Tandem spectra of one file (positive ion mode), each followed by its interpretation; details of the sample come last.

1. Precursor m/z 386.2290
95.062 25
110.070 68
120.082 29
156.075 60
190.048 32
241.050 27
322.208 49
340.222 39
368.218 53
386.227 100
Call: Losses from the precursor: H2O to 368.218, CH2O2 to 340.222. Small ions: 120.082 C8H10N+. Often a marker: 120.082 (phenylalanine immonium); isomers are possible. Observed at 4.5 min.

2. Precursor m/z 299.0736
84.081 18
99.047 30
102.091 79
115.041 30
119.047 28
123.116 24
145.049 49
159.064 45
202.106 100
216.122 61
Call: Small ions: 84.081 C5H10N+. Often a marker: 84.081 (lysine or pipecolate immonium); isomers are possible. Observed at 4.6 min.

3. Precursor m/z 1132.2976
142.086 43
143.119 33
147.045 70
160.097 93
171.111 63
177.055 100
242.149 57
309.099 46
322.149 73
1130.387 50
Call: No annotation. Observed at 4.9 min.

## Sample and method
Species: Solanum tuberosum
MS platform: maXis Impact
Treatment: raw (unprocessed)
Flesh color: White
Method: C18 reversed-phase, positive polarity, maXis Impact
Strain: Russet Burbank
Material: potato tuber
Project: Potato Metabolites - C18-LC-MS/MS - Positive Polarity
Keywords: Potato metabolites
Accession: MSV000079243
